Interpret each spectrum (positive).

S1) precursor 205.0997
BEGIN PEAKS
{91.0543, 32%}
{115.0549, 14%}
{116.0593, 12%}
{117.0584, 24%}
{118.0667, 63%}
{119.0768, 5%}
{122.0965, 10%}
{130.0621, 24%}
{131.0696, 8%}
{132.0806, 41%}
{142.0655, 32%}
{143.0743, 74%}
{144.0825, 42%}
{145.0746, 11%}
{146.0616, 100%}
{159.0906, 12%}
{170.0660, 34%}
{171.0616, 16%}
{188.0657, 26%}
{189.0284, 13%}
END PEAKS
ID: Tentatively Tryptophan, NC(Cc1c[nH]c2ccccc12)C(=O)O (C11H12N2O2, [M+H]+). Likely class: Indoles and derivatives. Estimated probability 0.70. RT = 60 s.
Peaks:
- 159.0906 C10H11N2+ (CH2O2 lost)
- 146.0616 C9H8NO+ (C2H5NO lost)
- 145.0746 C9H9N2+ (C2H4O2 lost)
- 144.0825 C10H10N+ (CH3NO2 lost)
- 142.0655 C10H8N+ (CH5NO2 lost)
- 132.0806 C9H10N+ (C2H3NO2 lost)
- 122.0965 C8H12N+ (C3HNO2 lost)
- 118.0667 C8H8N+ (C3H5NO2 lost)
- 115.0549 C9H7+ (C2H6N2O2 lost)
- 91.0543 C7H7+
Chance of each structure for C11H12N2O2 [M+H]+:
- Tryptophan, NC(Cc1c[nH]c2ccccc12)C(=O)O, p=70%
- none of these, p=30%

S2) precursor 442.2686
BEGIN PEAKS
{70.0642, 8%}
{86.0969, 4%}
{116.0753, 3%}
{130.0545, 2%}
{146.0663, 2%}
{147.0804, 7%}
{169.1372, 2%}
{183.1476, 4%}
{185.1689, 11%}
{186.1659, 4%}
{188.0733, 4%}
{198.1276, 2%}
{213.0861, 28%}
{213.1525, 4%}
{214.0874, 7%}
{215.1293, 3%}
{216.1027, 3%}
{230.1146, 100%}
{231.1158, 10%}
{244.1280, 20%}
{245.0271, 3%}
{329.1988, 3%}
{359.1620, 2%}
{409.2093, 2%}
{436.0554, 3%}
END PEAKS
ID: C20H36N5O6+; most likely C20H35N5O6 as [M+H]+. No structure assigned. Estimated probability 0.83. RT = 71 s.
Peaks:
- 244.1280 C10H18N3O4+
- 230.1146 C9H16N3O4+
- 213.0861 C9H13N2O4+
- 147.0804 C10H11O+
- 70.0642 C4H8N+
Chance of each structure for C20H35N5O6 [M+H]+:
- CCC(C)C(N)C(=O)NC(C(=O)N1CCCC1C(=O)NC(CC(N)=O)C(=O)O)C(C)C (in silico), p=6%
- CC(C)CC(N)C(=O)NC(C(=O)N1CCCC1C(=O)NC(CC(N)=O)C(=O)O)C(C)C (in silico), p=4%
- none of these, p=90%

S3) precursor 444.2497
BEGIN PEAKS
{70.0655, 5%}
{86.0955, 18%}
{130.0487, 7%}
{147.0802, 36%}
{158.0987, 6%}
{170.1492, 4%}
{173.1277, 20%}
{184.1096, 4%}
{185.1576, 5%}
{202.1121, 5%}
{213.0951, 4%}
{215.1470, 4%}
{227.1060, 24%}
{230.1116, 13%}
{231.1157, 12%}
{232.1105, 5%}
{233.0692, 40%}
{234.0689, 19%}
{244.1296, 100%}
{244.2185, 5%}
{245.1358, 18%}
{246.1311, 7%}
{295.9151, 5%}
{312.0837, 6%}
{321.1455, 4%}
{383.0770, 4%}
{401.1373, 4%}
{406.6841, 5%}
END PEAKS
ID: Ion formula probably C19H34N5O7+. This scan alone may not settle the call. Estimated probability 0.73. RT = 79 s.
Peaks:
- 321.1455 C16H21N2O5+
- 246.1311 C11H20NO5+
- 244.1296 C10H18N3O4+
- 234.0689 C14H8N3O+
- 227.1060 C15H15O2+
- 173.1277 C8H17N2O2+
- 147.0802 C10H11O+
- 86.0955 C5H12N+
- 70.0655 C4H8N+

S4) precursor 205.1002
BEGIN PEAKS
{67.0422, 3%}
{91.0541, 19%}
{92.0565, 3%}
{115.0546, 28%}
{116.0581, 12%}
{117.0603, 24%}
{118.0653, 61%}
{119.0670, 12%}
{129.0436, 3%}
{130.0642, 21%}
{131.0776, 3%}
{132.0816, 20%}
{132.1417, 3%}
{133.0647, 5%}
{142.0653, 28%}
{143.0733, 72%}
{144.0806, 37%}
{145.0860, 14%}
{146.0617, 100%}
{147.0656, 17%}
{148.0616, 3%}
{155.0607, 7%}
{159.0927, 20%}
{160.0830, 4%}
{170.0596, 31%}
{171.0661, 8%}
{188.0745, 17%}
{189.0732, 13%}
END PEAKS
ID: Likely Tryptophan, NC(Cc1c[nH]c2ccccc12)C(=O)O (C11H12N2O2, [M+H]+). Likely class: Indoles and derivatives. Estimated probability 0.71. RT = 71 s.
Peaks:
- 170.0596 C11H8NO+ (H2O + NH3 lost)
- 159.0927 C10H11N2+ tryptophan immonium
- 155.0607 C10H7N2+ (CH6O2 lost)
- 146.0617 C9H8NO+ (C2H5NO lost)
- 144.0806 C10H10N+ (CH3NO2 lost)
- 142.0653 C10H8N+ (CH5NO2 lost)
- 133.0647 C9H9O+ (C2H4N2O lost)
- 132.0816 C9H10N+ (*Cc1c[nH]c2ccccc12)
- 130.0642 C9H8N+ indolylmethyl (quinolinium)
- 118.0653 C8H8N+ (*c1c[nH]c2ccccc12)
- 115.0546 C9H7+ (C2H6N2O2 lost)
- 91.0541 C7H7+
Chance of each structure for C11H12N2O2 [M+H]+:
- Tryptophan, NC(Cc1c[nH]c2ccccc12)C(=O)O, p=71%
- none of these, p=29%

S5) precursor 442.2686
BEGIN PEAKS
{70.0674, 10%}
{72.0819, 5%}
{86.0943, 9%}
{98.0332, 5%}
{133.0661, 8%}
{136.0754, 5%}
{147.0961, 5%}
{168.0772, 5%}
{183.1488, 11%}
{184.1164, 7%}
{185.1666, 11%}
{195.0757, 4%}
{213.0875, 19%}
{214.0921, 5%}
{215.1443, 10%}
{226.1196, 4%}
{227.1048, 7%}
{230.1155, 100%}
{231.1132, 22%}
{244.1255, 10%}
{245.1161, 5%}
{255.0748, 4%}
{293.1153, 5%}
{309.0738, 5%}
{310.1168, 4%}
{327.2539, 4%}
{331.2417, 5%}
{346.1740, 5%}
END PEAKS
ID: C20H36N5O6+; most likely C20H35N5O6 as [M+H]+. No structure assigned. This scan alone may not settle the call. Estimated probability 0.80. RT = 48 s.
Peaks:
- 255.0748 C9H11N4O5+
- 244.1255 C5H18N5O6+
- 231.1132 C13H15N2O2+
- 226.1196 C10H16N3O3+
- 215.1443 C15H19O+
- 213.0875 C9H13N2O4+
- 195.0757 C9H11N2O3+
- 185.1666 C10H21N2O+
- 183.1488 C10H19N2O+
- 168.0772 C7H10N3O2+
- 136.0754 C8H10NO+
- 133.0661 C9H9O+
- 98.0332 C3H4N3O+
- 72.0819 C4H10N+

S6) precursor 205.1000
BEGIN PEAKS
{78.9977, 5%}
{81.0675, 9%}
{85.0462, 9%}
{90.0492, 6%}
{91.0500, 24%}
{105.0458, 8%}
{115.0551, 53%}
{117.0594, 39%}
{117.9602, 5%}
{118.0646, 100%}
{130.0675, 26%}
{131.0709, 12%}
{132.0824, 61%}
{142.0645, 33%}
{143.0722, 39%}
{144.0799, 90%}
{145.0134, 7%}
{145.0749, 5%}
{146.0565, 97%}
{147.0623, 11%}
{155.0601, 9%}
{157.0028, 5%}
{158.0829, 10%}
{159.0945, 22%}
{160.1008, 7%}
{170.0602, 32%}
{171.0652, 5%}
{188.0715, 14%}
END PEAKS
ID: Likely Tryptophan, NC(Cc1c[nH]c2ccccc12)C(=O)O (C11H12N2O2, [M+H]+). Likely class: Indoles and derivatives. Estimated probability 0.70. RT = 64 s.
Peaks:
- 188.0715 C11H10NO2+ (NH3 lost)
- 170.0602 C11H8NO+ (H2O + NH3 lost)
- 155.0601 C10H7N2+ (CH6O2 lost)
- 144.0799 C10H10N+ (CH3NO2 lost)
- 142.0645 C10H8N+ (CH5NO2 lost)
- 132.0824 C9H10N+ (*Cc1c[nH]c2ccccc12)
- 118.0646 C8H8N+ (*c1c[nH]c2ccccc12)
- 115.0551 C9H7+ (C2H6N2O2 lost)
- 105.0458 C6H5N2+
- 91.0500 C2H7N2O2+
Chance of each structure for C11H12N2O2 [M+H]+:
- Tryptophan, NC(Cc1c[nH]c2ccccc12)C(=O)O, p=70%
- none of these, p=30%

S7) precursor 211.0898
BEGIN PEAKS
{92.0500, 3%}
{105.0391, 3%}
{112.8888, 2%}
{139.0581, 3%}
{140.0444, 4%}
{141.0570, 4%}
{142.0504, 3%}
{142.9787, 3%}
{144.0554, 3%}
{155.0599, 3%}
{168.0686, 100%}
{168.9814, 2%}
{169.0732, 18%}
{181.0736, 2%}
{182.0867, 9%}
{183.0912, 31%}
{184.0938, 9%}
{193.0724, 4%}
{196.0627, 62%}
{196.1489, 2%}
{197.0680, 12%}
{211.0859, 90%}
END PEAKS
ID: Likely Pyocyanin, C[n+]1c2ccccc2nc2c([O-])cccc21 (C13H10N2O, [M+H]+). Likely class: Diazanaphthalenes. Estimated probability 0.90. RT = 79 s.
Peaks:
- 211.0859 C13H11N2O+ (precursor)
- 183.0912 C12H11N2+ (CO lost)
Chance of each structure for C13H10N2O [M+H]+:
- Pyocyanin, C[n+]1c2ccccc2nc2c([O-])cccc21, p=90%
- none of these, p=10%

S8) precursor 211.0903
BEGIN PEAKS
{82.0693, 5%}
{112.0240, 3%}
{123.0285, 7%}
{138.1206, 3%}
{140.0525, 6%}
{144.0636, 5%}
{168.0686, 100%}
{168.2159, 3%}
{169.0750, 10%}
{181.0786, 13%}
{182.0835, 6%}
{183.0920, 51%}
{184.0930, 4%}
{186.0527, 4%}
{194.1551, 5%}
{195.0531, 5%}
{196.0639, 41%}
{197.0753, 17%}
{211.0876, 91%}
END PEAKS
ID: Likely Pyocyanin, C[n+]1c2ccccc2nc2c([O-])cccc21 (C13H10N2O, [M+H]+). Likely class: Diazanaphthalenes. Estimated probability 0.88. RT = 69 s.
Peaks:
- 211.0876 C13H11N2O+ (precursor)
- 195.0531 C12H7N2O+ (CH4 lost)
- 183.0920 C12H11N2+ (CO lost)
Chance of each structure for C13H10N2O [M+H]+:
- Pyocyanin, C[n+]1c2ccccc2nc2c([O-])cccc21, p=88%
- none of these, p=12%

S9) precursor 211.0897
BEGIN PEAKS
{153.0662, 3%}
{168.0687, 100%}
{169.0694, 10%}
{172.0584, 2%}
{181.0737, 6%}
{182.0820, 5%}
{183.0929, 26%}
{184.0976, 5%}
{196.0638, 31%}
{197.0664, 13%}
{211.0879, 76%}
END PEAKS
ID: Likely Pyocyanin, C[n+]1c2ccccc2nc2c([O-])cccc21 (C13H10N2O, [M+H]+). Likely class: Diazanaphthalenes. Estimated probability 0.90. RT = 77 s.
Peaks:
- 211.0879 C13H11N2O+ (precursor)
- 183.0929 C12H11N2+ (CO lost)
Chance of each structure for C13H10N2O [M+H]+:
- Pyocyanin, C[n+]1c2ccccc2nc2c([O-])cccc21, p=90%
- none of these, p=10%

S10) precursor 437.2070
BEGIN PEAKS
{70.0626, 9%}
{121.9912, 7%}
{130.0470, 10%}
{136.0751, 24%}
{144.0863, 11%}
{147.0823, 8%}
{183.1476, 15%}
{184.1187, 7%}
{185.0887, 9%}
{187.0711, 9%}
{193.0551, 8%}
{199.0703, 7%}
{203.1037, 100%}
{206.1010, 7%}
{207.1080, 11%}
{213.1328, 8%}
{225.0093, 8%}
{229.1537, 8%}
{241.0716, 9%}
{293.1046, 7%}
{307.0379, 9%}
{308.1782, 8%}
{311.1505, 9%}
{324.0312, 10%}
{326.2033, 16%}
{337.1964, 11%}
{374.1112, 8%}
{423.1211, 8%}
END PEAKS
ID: Ion formula probably C20H29N4O7+. This spectrum alone may not be enough to confirm it. Estimated probability 0.61. RT = 44 s.
Peaks:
- 241.0716 C11H13O6+
- 229.1537 C11H21N2O3+
- 213.1328 C9H17N4O2+
- 207.1080 C6H15N4O4+
- 206.1010 C8H16NO5+
- 203.1037 C8H15N2O4+
- 199.0703 C8H11N2O4+
- 193.0551 C4H9N4O5+
- 187.0711 C7H11N2O4+
- 183.1476 C10H19N2O+
- 136.0751 C8H10NO+

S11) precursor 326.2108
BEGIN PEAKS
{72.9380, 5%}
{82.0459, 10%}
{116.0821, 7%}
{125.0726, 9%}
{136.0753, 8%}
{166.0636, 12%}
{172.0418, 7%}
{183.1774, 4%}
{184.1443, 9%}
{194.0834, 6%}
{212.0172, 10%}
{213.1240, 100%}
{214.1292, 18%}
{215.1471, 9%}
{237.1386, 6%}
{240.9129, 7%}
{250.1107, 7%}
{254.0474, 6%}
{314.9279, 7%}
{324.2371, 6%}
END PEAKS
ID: Tentatively Ile-Pro-Pro, CCC(C)C(N)C(=O)N1CCCC1C(=O)N1CCCC1C(=O)O or a related isomer (C16H27N3O4, [M+H]+). Likely class: Polypeptides. This scan alone may not settle the call. Estimated probability 0.50. RT = 81 s.
Peaks:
- 237.1386 C16H17N2+ (H11NO4 lost)
- 213.1240 C10H17N2O3+
- 184.1443 C9H18N3O+
- 166.0636 C12H8N+
- 136.0753 C8H10NO+
- 125.0726 C6H9N2O+
- 116.0821 C4H10N3O+
Chance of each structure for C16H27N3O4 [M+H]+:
- Ile-Pro-Pro, CCC(C)C(N)C(=O)N1CCCC1C(=O)N1CCCC1C(=O)O, p=28%
- Leu-Pro-Pro, CC(C)CC(N)C(=O)N1CCCC1C(=O)N1CCCC1C(=O)O, p=24%
- none of these, p=48%

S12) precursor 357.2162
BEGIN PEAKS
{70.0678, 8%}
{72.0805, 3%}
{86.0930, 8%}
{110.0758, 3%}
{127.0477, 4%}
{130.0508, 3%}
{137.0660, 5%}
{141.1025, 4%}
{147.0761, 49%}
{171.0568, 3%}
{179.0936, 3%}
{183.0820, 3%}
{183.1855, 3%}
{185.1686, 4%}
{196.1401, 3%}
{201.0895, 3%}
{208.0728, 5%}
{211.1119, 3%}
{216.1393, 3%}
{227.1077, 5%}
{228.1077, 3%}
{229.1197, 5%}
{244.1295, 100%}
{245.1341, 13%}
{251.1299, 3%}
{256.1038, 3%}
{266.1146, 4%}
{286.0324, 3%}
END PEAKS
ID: Tentatively Ile-Pro-Gln, CCC(C)C(N)C(=O)N1CCCC1C(=O)NC(CCC(N)=O)C(=O)O or a related isomer (C16H28N4O5, [M+H]+). Estimated probability 0.52. RT = 39 s.
Peaks:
- 244.1295 C10H18N3O4+
- 147.0761 C5H11N2O3+
Chance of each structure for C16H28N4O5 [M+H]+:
- Ile-Pro-Gln, CCC(C)C(N)C(=O)N1CCCC1C(=O)NC(CCC(N)=O)C(=O)O, p=38%
- Leu-Pro-Gln, CC(C)CC(N)C(=O)N1CCCC1C(=O)NC(CCC(N)=O)C(=O)O, p=20%
- none of these, p=42%

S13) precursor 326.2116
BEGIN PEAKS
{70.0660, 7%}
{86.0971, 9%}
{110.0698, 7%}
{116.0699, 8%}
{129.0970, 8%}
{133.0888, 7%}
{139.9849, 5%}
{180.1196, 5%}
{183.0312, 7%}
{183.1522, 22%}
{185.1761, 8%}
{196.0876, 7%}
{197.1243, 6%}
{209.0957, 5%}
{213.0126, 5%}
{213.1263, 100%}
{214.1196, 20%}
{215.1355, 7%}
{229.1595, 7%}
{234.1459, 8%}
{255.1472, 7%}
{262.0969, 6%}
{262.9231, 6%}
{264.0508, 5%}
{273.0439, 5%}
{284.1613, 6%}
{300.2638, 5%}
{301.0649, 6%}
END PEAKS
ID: C16H28N3O4+; most likely C16H27N3O4 as [M+H]+. No structure assigned. This scan alone may not settle the call. Estimated probability 0.71. RT = 38 s.
Peaks:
- 284.1613 C13H22N3O4+ (C3H6 lost)
- 255.1472 C16H19N2O+ (H9NO3 lost)
- 234.1459 C9H20N3O4+ (C7H8 lost)
- 214.1196 C9H16N3O3+
- 213.1263 C15H17O+
- 116.0699 C5H10NO2+
- 110.0698 C5H8N3+
- 86.0971 C5H12N+
- 70.0660 C4H8N+
Chance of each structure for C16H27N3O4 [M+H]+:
- Ile-Pro-Pro, CCC(C)C(N)C(=O)N1CCCC1C(=O)N1CCCC1C(=O)O, p=23%
- Leu-Pro-Pro, CC(C)CC(N)C(=O)N1CCCC1C(=O)N1CCCC1C(=O)O, p=21%
- none of these, p=56%

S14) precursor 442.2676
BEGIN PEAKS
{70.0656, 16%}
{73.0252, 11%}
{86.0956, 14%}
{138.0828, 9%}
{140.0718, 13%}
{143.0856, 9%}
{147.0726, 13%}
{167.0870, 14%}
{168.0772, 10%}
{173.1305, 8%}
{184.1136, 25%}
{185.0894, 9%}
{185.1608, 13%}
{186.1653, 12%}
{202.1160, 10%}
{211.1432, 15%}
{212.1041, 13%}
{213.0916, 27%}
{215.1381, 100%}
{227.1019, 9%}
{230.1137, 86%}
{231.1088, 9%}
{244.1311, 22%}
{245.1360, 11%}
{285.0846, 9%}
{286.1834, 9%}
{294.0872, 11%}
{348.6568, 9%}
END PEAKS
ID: C20H36N5O6+; most likely C20H35N5O6 as [M+H]+. No structure assigned. This scan alone may not settle the call. Estimated probability 0.80. RT = 42 s.
Peaks:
- 286.1834 C18H24NO2+
- 285.0846 C10H13N4O6+
- 245.1360 C12H21O5+
- 244.1311 C10H18N3O4+
- 231.1088 C8H15N4O4+
- 230.1137 C9H16N3O4+
- 227.1019 C10H15N2O4+
- 215.1381 C10H19N2O3+
- 213.0916 C14H13O2+
- 212.1041 C9H14N3O3+
- 211.1432 C11H19N2O2+
- 184.1136 C13H14N+
- 173.1305 C13H17+
- 168.0772 C7H10N3O2+
- 167.0870 C13H11+
- 143.0856 C11H11+
- 140.0718 C7H10NO2+
- 86.0956 C5H12N+
- 70.0656 C4H8N+

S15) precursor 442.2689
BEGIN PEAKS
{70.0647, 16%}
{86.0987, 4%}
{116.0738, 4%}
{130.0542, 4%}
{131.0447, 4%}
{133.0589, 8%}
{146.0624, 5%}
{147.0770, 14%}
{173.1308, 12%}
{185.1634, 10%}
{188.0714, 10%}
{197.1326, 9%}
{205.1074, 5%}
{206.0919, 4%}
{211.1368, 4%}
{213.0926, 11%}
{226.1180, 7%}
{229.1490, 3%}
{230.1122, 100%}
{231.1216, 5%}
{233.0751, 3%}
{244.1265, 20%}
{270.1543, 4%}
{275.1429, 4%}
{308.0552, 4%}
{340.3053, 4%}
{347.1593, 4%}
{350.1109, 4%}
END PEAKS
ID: C20H36N5O6+; most likely C20H35N5O6 as [M+H]+. No structure assigned. Estimated probability 0.81. RT = 73 s.
Peaks:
- 230.1122 C9H16N3O4+
- 226.1180 C10H16N3O3+
- 213.0926 C14H13O2+
- 206.0919 C10H12N3O2+
- 197.1326 C15H17+
- 188.0714 C11H10NO2+
- 173.1308 C13H17+
- 147.0770 C5H11N2O3+
- 70.0647 C4H8N+
Chance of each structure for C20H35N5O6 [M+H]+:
- CCC(C)C(N)C(=O)NC(C(=O)N1CCCC1C(=O)NC(CC(N)=O)C(=O)O)C(C)C (in silico), p=6%
- CC(C)CC(N)C(=O)NC(C(=O)N1CCCC1C(=O)NC(CC(N)=O)C(=O)O)C(C)C (in silico), p=4%
- none of these, p=90%

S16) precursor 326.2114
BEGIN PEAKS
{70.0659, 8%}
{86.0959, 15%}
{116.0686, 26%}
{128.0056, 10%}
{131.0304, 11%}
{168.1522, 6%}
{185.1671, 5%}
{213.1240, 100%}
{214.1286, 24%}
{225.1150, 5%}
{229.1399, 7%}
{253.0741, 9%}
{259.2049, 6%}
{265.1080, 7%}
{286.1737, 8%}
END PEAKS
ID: Tentatively Ile-Pro-Pro, CCC(C)C(N)C(=O)N1CCCC1C(=O)N1CCCC1C(=O)O or a related isomer (C16H27N3O4, [M+H]+). Likely class: Polypeptides. Estimated probability 0.51. RT = 71 s.
Peaks:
- 286.1737 C13H24N3O4+ (C3H4 lost)
- 213.1240 C10H17N2O3+
- 86.0959 C5H12N+
- 70.0659 C4H8N+
Chance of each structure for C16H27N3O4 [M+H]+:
- Ile-Pro-Pro, CCC(C)C(N)C(=O)N1CCCC1C(=O)N1CCCC1C(=O)O, p=32%
- Leu-Pro-Pro, CC(C)CC(N)C(=O)N1CCCC1C(=O)N1CCCC1C(=O)O, p=26%
- none of these, p=42%

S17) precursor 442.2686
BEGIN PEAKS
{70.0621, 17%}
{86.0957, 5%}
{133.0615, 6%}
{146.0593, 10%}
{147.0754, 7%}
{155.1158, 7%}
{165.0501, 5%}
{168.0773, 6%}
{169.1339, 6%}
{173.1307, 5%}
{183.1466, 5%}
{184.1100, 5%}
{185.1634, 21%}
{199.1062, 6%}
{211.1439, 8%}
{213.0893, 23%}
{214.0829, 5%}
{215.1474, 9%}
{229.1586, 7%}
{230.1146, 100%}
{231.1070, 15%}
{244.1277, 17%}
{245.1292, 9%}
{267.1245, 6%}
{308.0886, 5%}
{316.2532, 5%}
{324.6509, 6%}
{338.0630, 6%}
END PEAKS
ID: C20H36N5O6+; most likely C20H35N5O6 as [M+H]+. No structure assigned. This scan alone may not settle the call. Estimated probability 0.80. RT = 50 s.
Peaks:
- 316.2532 C18H30N5+
- 267.1245 C14H19O5+
- 231.1070 C8H15N4O4+
- 230.1146 C9H16N3O4+
- 229.1586 C16H21O+
- 214.0829 C8H12N3O4+
- 211.1439 C11H19N2O2+
- 173.1307 C13H17+
- 169.1339 C9H17N2O+
- 168.0773 C7H10N3O2+
- 165.0501 C4H9N2O5+
- 147.0754 C5H11N2O3+
- 146.0593 C9H8NO+
- 133.0615 C4H9N2O3+
- 86.0957 C5H12N+

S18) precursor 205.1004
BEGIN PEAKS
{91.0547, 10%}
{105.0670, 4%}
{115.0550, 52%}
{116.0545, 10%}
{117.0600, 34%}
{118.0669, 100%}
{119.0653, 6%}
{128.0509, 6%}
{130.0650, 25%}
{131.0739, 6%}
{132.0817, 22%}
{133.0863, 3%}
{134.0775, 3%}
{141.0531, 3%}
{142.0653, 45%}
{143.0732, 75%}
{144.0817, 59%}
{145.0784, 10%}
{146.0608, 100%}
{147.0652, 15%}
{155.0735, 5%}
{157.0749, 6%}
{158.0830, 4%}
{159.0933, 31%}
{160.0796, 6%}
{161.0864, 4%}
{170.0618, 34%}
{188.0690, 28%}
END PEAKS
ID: Likely Tryptophan, NC(Cc1c[nH]c2ccccc12)C(=O)O (C11H12N2O2, [M+H]+). Likely class: Indoles and derivatives. Estimated probability 0.72. RT = 73 s.
Peaks:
- 188.0690 C11H10NO2+ (NH3 lost)
- 170.0618 C11H8NO+ (H2O + NH3 lost)
- 159.0933 C10H11N2+ tryptophan immonium
- 157.0749 C10H9N2+ (CH4O2 lost)
- 146.0608 C9H8NO+ (C2H5NO lost)
- 144.0817 C10H10N+ (CH3NO2 lost)
- 142.0653 C10H8N+ (CH5NO2 lost)
- 132.0817 C9H10N+ (*Cc1c[nH]c2ccccc12)
- 130.0650 C9H8N+ indolylmethyl (quinolinium)
- 128.0509 C9H6N+ (C2H7NO2 lost)
- 118.0669 C8H8N+ (*c1c[nH]c2ccccc12)
- 115.0550 C9H7+ (C2H6N2O2 lost)
- 105.0670 C3H9N2O2+
- 91.0547 C7H7+
Chance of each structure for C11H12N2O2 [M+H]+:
- Tryptophan, NC(Cc1c[nH]c2ccccc12)C(=O)O, p=72%
- none of these, p=28%

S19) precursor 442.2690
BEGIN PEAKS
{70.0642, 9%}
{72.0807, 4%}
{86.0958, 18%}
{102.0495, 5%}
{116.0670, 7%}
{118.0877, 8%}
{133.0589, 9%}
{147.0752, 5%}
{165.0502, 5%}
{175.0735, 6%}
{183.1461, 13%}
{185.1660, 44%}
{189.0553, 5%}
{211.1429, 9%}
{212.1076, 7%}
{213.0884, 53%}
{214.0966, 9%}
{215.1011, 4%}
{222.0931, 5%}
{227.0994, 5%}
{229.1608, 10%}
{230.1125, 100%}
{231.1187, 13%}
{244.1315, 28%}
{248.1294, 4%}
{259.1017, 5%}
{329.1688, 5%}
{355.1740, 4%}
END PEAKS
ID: C20H36N5O6+; most likely C20H35N5O6 as [M+H]+. No structure assigned. Estimated probability 0.81. RT = 52 s.
Peaks:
- 329.1688 C15H25N2O6+
- 259.1017 C9H15N4O5+
- 248.1294 C14H18NO3+
- 244.1315 C10H18N3O4+
- 230.1125 C9H16N3O4+
- 229.1608 C16H21O+
- 227.0994 C5H15N4O6+
- 222.0931 C15H12NO+
- 214.0966 C12H12N3O+
- 212.1076 C14H14NO+
- 211.1429 C11H19N2O2+
- 189.0553 C11H9O3+
- 185.1660 C10H21N2O+
- 165.0502 C4H9N2O5+
- 118.0877 C5H12NO2+
- 86.0958 C5H12N+
- 72.0807 C4H10N+
- 70.0642 C4H8N+
Chance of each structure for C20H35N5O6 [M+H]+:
- CCC(C)C(N)C(=O)NC(C(=O)N1CCCC1C(=O)NC(CC(N)=O)C(=O)O)C(C)C (in silico), p=6%
- CC(C)CC(N)C(=O)NC(C(=O)N1CCCC1C(=O)NC(CC(N)=O)C(=O)O)C(C)C (in silico), p=4%
- none of these, p=90%

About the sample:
Sample origin: Pseudomonas aeruginosa
Acquired on: microTOF LC
Strain: PA14
Extract: ethyl acetate/methanol
Genotype: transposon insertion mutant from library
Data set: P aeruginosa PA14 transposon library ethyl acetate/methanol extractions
Keywords: proteomics
